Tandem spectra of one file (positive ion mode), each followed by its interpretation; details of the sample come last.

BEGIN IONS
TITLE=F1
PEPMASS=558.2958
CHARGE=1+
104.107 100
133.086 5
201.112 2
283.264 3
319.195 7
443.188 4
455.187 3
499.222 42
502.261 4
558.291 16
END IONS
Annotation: Probably LPC 18:2, C26H50NO7P, as [M+K]+. This ion alone may not settle the call. Retention 417 s.
Peak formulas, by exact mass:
- m/z 104.107 C5H14NO+
- m/z 499.222 C23H41KO7P+ loss of C3H9N
- m/z 558.291 C26H50KNO7P+ (precursor)

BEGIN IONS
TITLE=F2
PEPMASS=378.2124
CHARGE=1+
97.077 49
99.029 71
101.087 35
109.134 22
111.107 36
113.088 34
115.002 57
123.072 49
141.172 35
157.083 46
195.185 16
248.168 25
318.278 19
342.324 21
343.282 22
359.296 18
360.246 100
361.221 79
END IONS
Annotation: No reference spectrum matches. No confident formula. Small ions: 115.002 C4H3O4+, 97.077 C5H9N2+. Retention 388 s.

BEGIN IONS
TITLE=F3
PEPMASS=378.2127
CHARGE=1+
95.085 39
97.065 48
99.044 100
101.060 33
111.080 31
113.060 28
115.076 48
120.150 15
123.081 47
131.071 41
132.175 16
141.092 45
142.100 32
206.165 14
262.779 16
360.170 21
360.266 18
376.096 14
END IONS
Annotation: Tentative composition C17H32NO8+. The call may need more than this one scan. Retention 432 s.
Peak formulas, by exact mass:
- m/z 95.085 C7H11+
- m/z 97.065 C6H9O+
- m/z 99.044 C5H7O2+
- m/z 101.060 C5H9O2+
- m/z 111.080 C7H11O+
- m/z 113.060 C6H9O2+
- m/z 115.076 C6H11O2+
- m/z 123.081 C8H11O+
- m/z 131.071 C6H11O3+
- m/z 141.092 C8H13O2+

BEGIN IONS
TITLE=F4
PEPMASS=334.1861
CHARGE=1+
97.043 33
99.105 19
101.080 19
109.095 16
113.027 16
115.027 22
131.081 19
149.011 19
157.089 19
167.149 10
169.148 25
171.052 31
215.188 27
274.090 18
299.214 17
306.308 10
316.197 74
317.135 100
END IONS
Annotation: Composition C15H28NO7+; not identified further. A better scan would help confirm this. Retention 425 s.

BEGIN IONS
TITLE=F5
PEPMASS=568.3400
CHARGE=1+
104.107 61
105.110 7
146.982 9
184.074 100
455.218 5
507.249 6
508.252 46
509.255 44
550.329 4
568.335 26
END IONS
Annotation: A weak lead: LPC 22:6, C30H50NO7P, [M+H]+. Retention 404 s.
Peak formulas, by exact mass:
- m/z 104.107 C5H14NO+
- m/z 184.074 C5H15NO4P+
- m/z 455.218 C23H36O7P+ loss of C7H15N
- m/z 550.329 C30H49NO6P+ loss of H2O
- m/z 568.335 C30H51NO7P+ (precursor)

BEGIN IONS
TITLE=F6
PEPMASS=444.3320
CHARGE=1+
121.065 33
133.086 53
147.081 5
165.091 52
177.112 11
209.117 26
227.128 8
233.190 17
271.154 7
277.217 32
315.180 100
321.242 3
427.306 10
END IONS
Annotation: [M+NH4]+ of C24H42O6, probably CC(C)(C)CC(C)(C)c1ccc(OCCOCCOCCOCCOCCO)cc1. Class: Benzene and substituted derivatives. Retention 378 s.
Candidates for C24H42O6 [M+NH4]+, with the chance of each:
- CC(C)(C)CC(C)(C)c1ccc(OCCOCCOCCOCCOCCO)cc1 0.71
- CCCCCC(C)(C)c1ccc(OCCOCCOCCOCCOCCO)cc1 0.04
- not listed 0.25
Peak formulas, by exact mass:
- m/z 121.065 C8H9O+
- m/z 147.081 C10H11O+
- m/z 165.091 C10H13O2+
- m/z 209.117 C12H17O3+
- m/z 227.128 C12H19O4+
- m/z 233.190 C16H25O+
- m/z 271.154 C14H23O5+ loss of C10H23NO
- m/z 315.180 C16H27O6+ loss of C8H19N
- m/z 427.306 C24H43O6+ loss of NH3

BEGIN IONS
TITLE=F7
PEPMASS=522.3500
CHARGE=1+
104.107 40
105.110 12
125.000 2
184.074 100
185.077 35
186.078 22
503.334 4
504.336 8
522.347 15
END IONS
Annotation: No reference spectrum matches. Ranked ion formulas (unconfirmed): C26H49N3NaO6+ 0.10. Small ions: 104.107 C5H14NO+. Often a marker: 104.107 (choline); isomers are possible. Retention 410 s.

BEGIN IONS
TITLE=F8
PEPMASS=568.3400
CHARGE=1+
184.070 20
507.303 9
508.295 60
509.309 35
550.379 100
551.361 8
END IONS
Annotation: Composition C30H51NO7P+; not identified further. A better scan would help confirm this. Retention 405 s.

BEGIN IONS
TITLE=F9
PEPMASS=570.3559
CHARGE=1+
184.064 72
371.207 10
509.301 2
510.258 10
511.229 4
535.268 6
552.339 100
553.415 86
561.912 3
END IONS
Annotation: Composition C30H53NO7P+; not identified further. A better scan would help confirm this. Retention 429 s.

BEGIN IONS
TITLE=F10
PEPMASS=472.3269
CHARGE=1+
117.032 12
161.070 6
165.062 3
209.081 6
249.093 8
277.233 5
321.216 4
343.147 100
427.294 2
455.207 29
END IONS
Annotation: Composition C25H46NO7+; not identified further. A better scan would help confirm this. Much of the strong signal is not assigned to this ion. Retention 393 s.

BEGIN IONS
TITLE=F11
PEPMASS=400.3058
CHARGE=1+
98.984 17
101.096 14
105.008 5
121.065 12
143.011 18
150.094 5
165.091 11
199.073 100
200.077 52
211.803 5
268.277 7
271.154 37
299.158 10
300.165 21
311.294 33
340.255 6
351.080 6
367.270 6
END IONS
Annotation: Tentative composition C22H42NO5+. A better scan would help confirm this. Retention 376 s.

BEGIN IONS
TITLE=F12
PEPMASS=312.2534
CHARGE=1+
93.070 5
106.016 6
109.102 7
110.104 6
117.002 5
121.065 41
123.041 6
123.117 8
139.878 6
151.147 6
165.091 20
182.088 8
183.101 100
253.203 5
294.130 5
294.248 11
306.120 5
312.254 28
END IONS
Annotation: [M+NH4]+ of C18H30O3, probably NP-40, CC(C)(C)CC(C)(C)c1ccc(OCCOCCO)cc1. Retention 395 s.
Candidates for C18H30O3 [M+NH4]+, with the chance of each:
- NP-40, CC(C)(C)CC(C)(C)c1ccc(OCCOCCO)cc1 0.72
- not listed 0.28
Peak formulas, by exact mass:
- m/z 93.070 C7H9+
- m/z 109.102 C8H13+
- m/z 121.065 C8H9O+ loss of C10H25NO2
- m/z 123.117 C9H15+ loss of C9H19NO3
- m/z 165.091 C10H13O2+ loss of C8H21NO
- m/z 183.101 C10H15O3+ loss of C8H19N
- m/z 312.254 C18H34NO3+ (precursor)

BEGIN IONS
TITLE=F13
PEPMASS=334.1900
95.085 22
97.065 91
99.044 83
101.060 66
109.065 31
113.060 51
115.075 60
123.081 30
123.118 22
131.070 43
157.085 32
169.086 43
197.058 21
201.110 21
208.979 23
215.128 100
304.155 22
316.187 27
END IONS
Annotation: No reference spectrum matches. No confident formula. Small ions: 131.070 C6H11O3+, 123.118 C9H15+, 123.081 C8H11O+, 113.060 C6H9O2+. Retention 407 s.

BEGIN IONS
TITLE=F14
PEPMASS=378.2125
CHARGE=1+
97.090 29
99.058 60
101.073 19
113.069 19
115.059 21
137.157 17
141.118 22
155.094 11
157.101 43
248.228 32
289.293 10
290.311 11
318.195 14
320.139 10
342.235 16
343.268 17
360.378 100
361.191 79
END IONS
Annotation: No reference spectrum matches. No confident formula. Neutral losses: HCl to 342.235. Small ions: 157.101 C12H13+. Retention 398 s.

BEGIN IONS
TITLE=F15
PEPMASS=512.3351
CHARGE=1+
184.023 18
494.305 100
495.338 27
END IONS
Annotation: Composition C24H51NO8P+; not identified further. A better scan would help confirm this. Retention 402 s.

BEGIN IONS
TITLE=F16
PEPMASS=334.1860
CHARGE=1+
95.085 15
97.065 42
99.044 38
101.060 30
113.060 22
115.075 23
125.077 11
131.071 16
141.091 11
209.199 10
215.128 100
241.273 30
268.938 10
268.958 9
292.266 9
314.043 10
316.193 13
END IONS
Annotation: C15H28NO7+; most likely C15H24O7 as [M+NH4]+. No structure assigned. A better scan would help confirm this. Retention 435 s.
Peak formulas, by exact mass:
- m/z 95.085 C7H11+
- m/z 97.065 C6H9O+
- m/z 99.044 C5H7O2+
- m/z 101.060 C5H9O2+
- m/z 113.060 C6H9O2+
- m/z 115.075 C6H11O2+
- m/z 131.071 C6H11O3+
- m/z 141.091 C8H13O2+ loss of C7H15NO5
- m/z 215.128 C11H19O4+ loss of C4H9NO3

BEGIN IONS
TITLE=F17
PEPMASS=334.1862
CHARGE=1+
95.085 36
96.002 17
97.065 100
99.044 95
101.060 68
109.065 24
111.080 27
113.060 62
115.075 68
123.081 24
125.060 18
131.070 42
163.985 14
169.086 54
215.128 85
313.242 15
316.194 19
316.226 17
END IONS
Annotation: C15H28NO7+; most likely C15H24O7 as [M+NH4]+. No structure assigned. A better scan would help confirm this. Retention 382 s.
Peak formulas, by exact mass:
- m/z 95.085 C7H11+
- m/z 97.065 C6H9O+
- m/z 99.044 C5H7O2+
- m/z 101.060 C5H9O2+
- m/z 109.065 C7H9O+
- m/z 111.080 C7H11O+
- m/z 113.060 C6H9O2+
- m/z 115.075 C6H11O2+
- m/z 123.081 C8H11O+
- m/z 125.060 C7H9O2+
- m/z 131.070 C6H11O3+
- m/z 169.086 C9H13O3+ loss of C6H15NO4
- m/z 215.128 C11H19O4+ loss of C4H9NO3

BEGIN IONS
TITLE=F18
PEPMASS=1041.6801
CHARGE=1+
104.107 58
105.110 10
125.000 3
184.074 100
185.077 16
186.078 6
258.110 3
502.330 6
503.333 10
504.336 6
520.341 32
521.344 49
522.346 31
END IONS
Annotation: Tentative composition C52H101N2O14P2+. The selected precursor is its M+2 isotope peak. Retention 414 s.

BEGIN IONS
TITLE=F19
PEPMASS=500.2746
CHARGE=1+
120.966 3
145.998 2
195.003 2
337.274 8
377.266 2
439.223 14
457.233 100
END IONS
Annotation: A weak lead: LPE 18:2, C23H44NO7P, [M+Na]+. Retention 429 s.
Peak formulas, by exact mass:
- m/z 337.274 C21H37O3+ loss of C2H7NNaO4P
- m/z 439.223 C21H37NaO6P+ loss of C2H7NO
- m/z 457.233 C21H39NaO7P+ loss of C2H5N

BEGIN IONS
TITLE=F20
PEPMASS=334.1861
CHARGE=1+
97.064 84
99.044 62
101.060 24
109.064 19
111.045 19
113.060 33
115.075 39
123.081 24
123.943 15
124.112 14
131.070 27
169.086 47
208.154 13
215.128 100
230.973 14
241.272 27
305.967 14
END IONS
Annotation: C15H28NO7+; most likely C15H24O7 as [M+NH4]+. No structure assigned. A better scan would help confirm this. Retention 424 s.
Peak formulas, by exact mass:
- m/z 97.064 C6H9O+
- m/z 99.044 C5H7O2+
- m/z 101.060 C5H9O2+
- m/z 109.064 C7H9O+
- m/z 111.045 C6H7O2+
- m/z 113.060 C6H9O2+
- m/z 115.075 C6H11O2+
- m/z 123.081 C8H11O+
- m/z 131.070 C6H11O3+
- m/z 169.086 C9H13O3+ loss of C6H15NO4
- m/z 208.154 C9H22NO4+ loss of C6H6O3
- m/z 215.128 C11H19O4+ loss of C4H9NO3

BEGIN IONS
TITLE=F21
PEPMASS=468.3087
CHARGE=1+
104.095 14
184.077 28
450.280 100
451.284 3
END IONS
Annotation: Tentative composition C22H47NO7P+. Much of the strong signal is not assigned to this ion. Retention 373 s.

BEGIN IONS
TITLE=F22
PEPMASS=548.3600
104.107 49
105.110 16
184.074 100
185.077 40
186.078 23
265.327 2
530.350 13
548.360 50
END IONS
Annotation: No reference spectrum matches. No confident formula. Neutral losses: H2O to 530.350. Small ions: 104.107 C5H14NO+. Often a marker: 104.107 (choline); isomers are possible. Retention 438 s.

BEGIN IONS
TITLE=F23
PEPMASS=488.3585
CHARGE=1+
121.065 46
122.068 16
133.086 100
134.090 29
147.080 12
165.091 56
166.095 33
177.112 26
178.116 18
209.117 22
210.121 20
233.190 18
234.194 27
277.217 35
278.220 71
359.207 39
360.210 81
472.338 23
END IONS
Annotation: Tentatively CC(C)(C)CC(C)(C)c1ccc(OCCOCCOCCOCCOCCOCCO)cc1 (C26H46O7, [M+NH4]+). Class: Benzene and substituted derivatives. Retention 373 s.
Candidates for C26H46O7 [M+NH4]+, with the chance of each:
- CC(C)(C)CC(C)(C)c1ccc(OCCOCCOCCOCCOCCOCCO)cc1 0.64
- not listed 0.36
Peak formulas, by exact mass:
- m/z 121.065 C8H9O+
- m/z 147.080 C10H11O+
- m/z 165.091 C10H13O2+
- m/z 209.117 C12H17O3+
- m/z 233.190 C16H25O+
- m/z 359.207 C18H31O7+ loss of C8H19N

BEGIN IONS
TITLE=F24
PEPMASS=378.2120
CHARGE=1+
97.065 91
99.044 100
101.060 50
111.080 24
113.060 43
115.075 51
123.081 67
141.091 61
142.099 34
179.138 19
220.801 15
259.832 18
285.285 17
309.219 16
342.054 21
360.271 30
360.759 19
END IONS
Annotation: Tentative composition C17H32NO8+. The call may need more than this one scan. Retention 407 s.
Peak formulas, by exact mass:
- m/z 97.065 C6H9O+
- m/z 99.044 C5H7O2+
- m/z 101.060 C5H9O2+
- m/z 111.080 C7H11O+
- m/z 113.060 C6H9O2+
- m/z 115.075 C6H11O2+
- m/z 123.081 C8H11O+
- m/z 141.091 C8H13O2+

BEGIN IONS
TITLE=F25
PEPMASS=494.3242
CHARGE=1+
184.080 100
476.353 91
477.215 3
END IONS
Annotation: Tentative composition C24H49NO7P+. A better scan would help confirm this. Retention 382 s.

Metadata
MS platform: LTQ Velos ETD
Sample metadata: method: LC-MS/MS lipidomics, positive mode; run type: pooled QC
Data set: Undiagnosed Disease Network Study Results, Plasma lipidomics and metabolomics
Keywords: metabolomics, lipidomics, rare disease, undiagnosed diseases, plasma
